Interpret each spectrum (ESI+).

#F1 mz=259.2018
86.0971=100 <C5H12N+>
146.1177=35 <C7H16NO2+>
199.1807=3
259.2018=7 <C13H27N2O3+ precursor>
Which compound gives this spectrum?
[M+H]+ of C13H26N2O3; a weak lead is Leu-leu-ome, COC(=O)C(CC(C)C)NC(=O)C(N)CC(C)C or something close to it. Likely class: Carboxylic acids and derivatives. Confidence 0.52. CE 27.5.
Ranked candidates for C13H26N2O3 [M+H]+: Leu-leu-ome, COC(=O)C(CC(C)C)NC(=O)C(N)CC(C)C (0.52) | none of these (0.48)

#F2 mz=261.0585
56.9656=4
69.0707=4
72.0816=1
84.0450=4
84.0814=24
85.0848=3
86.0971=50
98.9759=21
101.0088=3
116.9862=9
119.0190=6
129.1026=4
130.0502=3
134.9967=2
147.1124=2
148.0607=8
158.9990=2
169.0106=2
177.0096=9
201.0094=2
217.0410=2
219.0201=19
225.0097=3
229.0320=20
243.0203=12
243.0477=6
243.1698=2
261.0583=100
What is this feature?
Mass differences fit H2O to 243.0477, CH4O to 229.0320. Fragments with one fitting formula: 130.0502 C5H8NO3+, 84.0450 C4H6NO+. No formula scored well. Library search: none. CE 27.5.

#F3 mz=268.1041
136.0618=100 <C5H6N5+>
137.0661=1
268.1042=7 <C10H14N5O4+ precursor>
Which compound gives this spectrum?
[M+H]+ of C10H13N5O4; a weak lead is Adenosine, Nc1ncnc2c1ncn2C1OC(CO)C(O)C1O or something close to it. Confidence 0.61. CE 27.5.
Ranked candidates for C10H13N5O4 [M+H]+: Adenosine, Nc1ncnc2c1ncn2C1OC(CO)C(O)C1O (0.43) | none of these (0.57)

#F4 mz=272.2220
55.0552=1 <C4H7+>
56.0504=2 <C3H6N+>
57.0343=1 <C3H5O+>
58.0660=3 <C3H8N+>
67.0550=2 <C5H7+>
69.0706=1 <C5H9+>
70.0659=2 <C4H8N+>
72.0815=2 <C4H10N+>
79.0549=1
81.0705=5 <C6H9+>
83.0863=1
84.0814=7 <C5H10N+>
85.0652=1
88.0764=1
91.0548=1
93.0704=1
95.0860=3 <C7H11+>
98.0970=1
105.0705=1
107.0859=1
109.1016=1
112.1123=1 <C7H14N+>
121.1014=1
133.1011=1
236.2009=3 <C15H26NO+>
254.2113=27 <C15H28NO2+>
255.2148=1
272.2218=100 <C15H30NO3+ precursor>
What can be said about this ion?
[M+H]+ of C15H29NO3; best candidate, uncertain: COC(=O)CCCCCCCC1CCC(O)C(C)N1. Confidence 0.64. CE 27.5.
Ranked candidates for C15H29NO3 [M+H]+: COC(=O)CCCCCCCC1CCC(O)C(C)N1 (0.64) | none of these (0.36)

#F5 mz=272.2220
55.0551=1 <C4H7+>
56.0503=1
58.0661=1
67.0551=2 <C5H7+>
69.0707=1 <C5H9+>
70.0659=7 <C4H8N+>
71.0499=1
72.0816=1
79.0549=1
81.0705=4 <C6H9+>
83.0862=1
84.0814=3 <C5H10N+>
86.0969=1
88.0763=5 <C4H10NO+>
91.0548=1
93.0703=1
95.0861=3 <C7H11+>
96.0814=1
97.0653=1
98.0970=2 <C6H12N+>
105.0702=1
107.0859=1 <C8H11+>
109.1014=2 <C8H13+>
112.1125=3 <C7H14N+>
236.2007=1 <C15H26NO+>
254.2115=28 <C15H28NO2+>
255.2152=1
272.2219=100 <C15H30NO3+ precursor>
What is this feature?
[M+H]+ of C15H29NO3; best candidate, uncertain: COC(=O)CCCCCCCC1CCC(O)C(C)N1. Confidence 0.65. CE 27.5.
Ranked candidates for C15H29NO3 [M+H]+: COC(=O)CCCCCCCC1CCC(O)C(C)N1 (0.65) | none of these (0.35)

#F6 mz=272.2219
55.0551=2 <C4H7+>
56.0501=1
57.0341=1
58.0660=3 <C3H8N+>
67.0549=5 <C5H7+>
69.0707=2 <C5H9+>
70.0658=18 <C4H8N+>
79.0549=2
81.0705=11 <C6H9+>
82.0654=1
83.0861=1
84.0811=1
93.0702=2
95.0860=8 <C7H11+>
97.0649=1
98.0967=1
105.0700=1
107.0860=1
109.1015=2
119.0854=1
121.1014=2
123.0804=1
123.1171=1
147.1164=1
222.1850=11 <C14H24NO+>
254.2112=55 <C15H28NO2+>
255.2146=2
272.2217=100 <C15H30NO3+ precursor>
Which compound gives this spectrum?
[M+H]+ of C15H29NO3; best candidate, uncertain: COC(=O)CCCCCCCC1CCC(O)C(C)N1. Confidence 0.67. CE 27.5.
Ranked candidates for C15H29NO3 [M+H]+: COC(=O)CCCCCCCC1CCC(O)C(C)N1 (0.67) | none of these (0.33)

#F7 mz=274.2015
57.0344=6 <C3H5O+>
67.0550=1 <C5H7+>
69.0707=2 <C5H9+>
71.0500=5 <C4H7O+>
72.0816=4 <C4H10N+>
79.0550=2 <C6H7+>
81.0706=2 <C6H9+>
91.0548=3 <C7H7+>
93.0705=4 <C7H9+>
95.0862=2 <C7H11+>
97.0654=3 <C6H9O+>
98.0970=7 <C6H12N+>
99.0446=4 <C5H7O2+>
99.0809=1 <C6H11O+>
105.0703=1 <C8H9+>
109.0653=2 <C7H9O+>
113.0966=2 <C7H13O+>
119.0859=3 <C9H11+>
121.0649=1 <C8H9O+>
133.1013=2 <C10H13+>
135.0809=1 <C9H11O+>
137.0961=1 <C9H13O+>
142.1228=2 <C8H16NO+>
147.1172=1 <C11H15+>
175.1120=1 <C12H15O+>
211.1332=1 <C12H19O3+>
256.1911=8 <C14H26NO3+>
274.2013=100 <C14H28NO4+ precursor>
Identity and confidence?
C14H28NO4+; most likely C14H27NO4 as [M+H]+. No structure assigned. Confidence 0.85. CE 27.5.

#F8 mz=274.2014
57.0344=7 <C3H5O+>
67.0550=3 <C5H7+>
69.0707=3 <C5H9+>
70.0661=2 <C4H8N+>
71.0499=4 <C4H7O+>
72.0815=5 <C4H10N+>
79.0548=3 <C6H7+>
81.0705=4 <C6H9+>
86.0969=4 <C5H12N+>
91.0548=4 <C7H7+>
93.0705=5 <C7H9+>
95.0861=3 <C7H11+>
97.0654=2 <C6H9O+>
98.0969=6 <C6H12N+>
99.0443=3 <C5H7O2+>
105.0703=2 <C8H9+>
107.0859=1 <C8H11+>
109.0653=2 <C7H9O+>
119.0857=3 <C9H11+>
121.0651=2 <C8H9O+>
133.1011=3 <C10H13+>
137.0960=1 <C9H13O+>
142.1226=1 <C8H16NO+>
147.1171=2 <C11H15+>
162.0760=2 <C6H12NO4+>
169.1223=2 <C10H17O2+>
256.1908=8 <C14H26NO3+>
274.2012=100 <C14H28NO4+ precursor>
Annotation?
C14H28NO4+; most likely C14H27NO4 as [M+H]+. No structure assigned. Confidence 0.85. CE 27.5.

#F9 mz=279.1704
55.0551=14 <C4H7+>
57.0708=14 <C4H9+>
72.0816=74 <C4H10N+>
86.0972=19 <C5H12N+>
91.0550=1
93.0704=1
98.9758=2
103.0548=2
116.9862=1
120.0810=88 <C8H10N+>
121.0287=4 <C7H5O2+>
121.0651=3
121.0843=1
131.0493=1
132.1019=2
149.0234=100 <C8H5O3+>
150.0269=2
163.0753=2
166.0866=2
177.0063=1
180.1019=62 <C10H14NO2+>
181.1051=1
182.0811=3
205.0857=2
219.1497=1
279.1705=6 <C15H23N2O3+ precursor>
Annotation?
[M+H]+ of C15H22N2O3; a weak lead is COC(=O)C(Cc1ccccc1)NC(=O)C(N)C(C)C or something close to it. Confidence 0.56. CE 27.5.
Ranked candidates for C15H22N2O3 [M+H]+: COC(=O)C(Cc1ccccc1)NC(=O)C(N)C(C)C (0.56) | methyl 2-(2-aminopentanoylamino)-3-phenylpropanoate, CCCC(N)C(=O)NC(Cc1ccccc1)C(=O)OC (0.08) | none of these (0.36)

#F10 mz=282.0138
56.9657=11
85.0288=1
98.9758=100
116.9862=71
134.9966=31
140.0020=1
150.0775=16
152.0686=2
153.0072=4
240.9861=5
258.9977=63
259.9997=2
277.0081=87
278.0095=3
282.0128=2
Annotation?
Likely calcium adduct ion: CaC6H12NO9+. Confidence 0.74. CE 27.5.

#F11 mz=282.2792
55.0551=8 <C4H7+>
56.9655=2
58.0659=2
67.0551=8 <C5H7+>
69.0707=7 <C5H9+>
69.9332=1
70.0659=18 <C4H8N+>
79.0548=1
81.0706=8 <C6H9+>
83.0862=4 <C6H11+>
84.0814=1
95.0861=8 <C7H11+>
97.1017=2
98.0969=2
98.9758=17
104.9928=1
109.1016=4 <C8H13+>
116.9863=10
134.9964=4
182.1908=1
240.9040=1
258.9169=2
258.9980=9
259.9997=1
264.2687=64 <C18H34N+>
265.2711=3
277.0080=11
282.2791=100 <C18H36NO+ precursor>
Annotation?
C18H36NO+; most likely C18H35NO as [M+H]+. No structure assigned. Confidence 0.79. CE 27.5.

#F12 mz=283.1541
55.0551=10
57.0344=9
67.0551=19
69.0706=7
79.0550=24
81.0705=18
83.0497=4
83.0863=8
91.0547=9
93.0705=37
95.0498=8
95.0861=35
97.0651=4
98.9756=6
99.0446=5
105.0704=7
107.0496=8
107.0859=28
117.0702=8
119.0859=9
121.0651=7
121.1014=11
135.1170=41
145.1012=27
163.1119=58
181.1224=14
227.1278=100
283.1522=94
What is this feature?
Mass differences fit C6H10O5 to 121.1014. Candidate ion formulas, none certain: C15H23O5+ 0.76. If right, neutral C15H22O5, [M+H]+. If C15H23O5+: fragments: 227.1278 C12H19O4+, 181.1224 C11H17O2+, 163.1119 C11H15O+, 145.1012 C11H13+, 135.1170 C10H15+, 121.1014 C9H13+, 121.0651 C8H9O+, 119.0859 C9H11+, 117.0702 C9H9+, 107.0859 C8H11+, 107.0496 C7H7O+, 105.0704 C8H9+, 99.0446 C5H7O2+, 97.0651 C6H9O+, 95.0861 C7H11+, 95.0498 C6H7O+, 93.0705 C7H9+, 91.0547 C7H7+, 83.0863 C6H11+, 83.0497 C5H7O+, 81.0705 C6H9+, 79.0550 C6H7+, 69.0706 C5H9+, 67.0551 C5H7+, 57.0344 C3H5O+, 55.0551 C4H7+. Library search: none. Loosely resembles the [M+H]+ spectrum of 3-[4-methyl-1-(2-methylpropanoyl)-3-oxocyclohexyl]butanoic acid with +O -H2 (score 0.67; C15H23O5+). CE 27.5.

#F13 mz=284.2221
56.0504=2 <C3H6N+>
57.0343=2 <C3H5O+>
58.0661=4 <C3H8N+>
67.0551=3 <C5H7+>
69.0706=1
70.0659=3 <C4H8N+>
72.0816=2 <C4H10N+>
79.0549=2 <C6H7+>
81.0705=5 <C6H9+>
84.0814=9 <C5H10N+>
91.0548=1 <C7H7+>
93.0704=5 <C7H9+>
95.0861=3 <C7H11+>
96.0814=1 <C6H10N+>
98.9759=5
105.0705=1
107.0860=1 <C8H11+>
110.0967=1 <C7H12N+>
112.1126=1 <C7H14N+>
116.9862=3
119.0859=1 <C9H11+>
134.9964=2
248.1999=2
260.9958=2
261.0301=1
266.2114=27 <C16H28NO2+>
279.0060=3
284.2220=100 <C16H30NO3+ precursor>
Identity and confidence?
C16H30NO3+; most likely C16H29NO3 as [M+H]+. No structure assigned. Confidence 0.84. CE 27.5.

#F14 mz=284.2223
53.0394=1
55.0552=1
57.0344=2 <C3H5O+>
58.0660=1
67.0550=2 <C5H7+>
69.0707=3 <C5H9+>
70.0659=1
72.0453=1
72.0816=4 <C4H10N+>
79.0549=11 <C6H7+>
81.0343=1
81.0706=34 <C6H9+>
83.0499=1
85.0291=2 <C4H5O2+>
85.0654=3 <C5H9O+>
86.0971=1
91.0548=1
93.0706=1
95.0862=1
97.0653=5 <C6H9O+>
98.0969=14 <C6H12N+>
99.0810=1 <C6H11O+>
109.0652=21 <C7H9O+>
124.1122=1
127.0756=5 <C7H11O2+>
142.1228=16 <C8H16NO+>
266.2119=1
284.2220=100 <C16H30NO3+ precursor>
Annotation?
C16H30NO3+; most likely C16H29NO3 as [M+H]+. No structure assigned. Confidence 0.84. CE 27.5.

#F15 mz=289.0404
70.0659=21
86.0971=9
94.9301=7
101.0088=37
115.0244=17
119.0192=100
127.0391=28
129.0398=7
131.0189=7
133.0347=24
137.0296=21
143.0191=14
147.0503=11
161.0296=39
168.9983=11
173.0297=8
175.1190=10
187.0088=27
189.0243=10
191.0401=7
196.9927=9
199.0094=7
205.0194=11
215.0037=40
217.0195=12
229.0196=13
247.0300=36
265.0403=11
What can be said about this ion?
Mass differences fit C2H2O to 247.0300, C2H4O2 to 229.0196. Fragments with one fitting formula: 86.0971 C5H12N+. No formula scored well. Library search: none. CE 27.5.

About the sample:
Source given for the study: Pinellia ternata
Instrument: Q Exactive
Dataset: Reference metabolome of Pinellia ternata, several tissues, redundant spectra removed
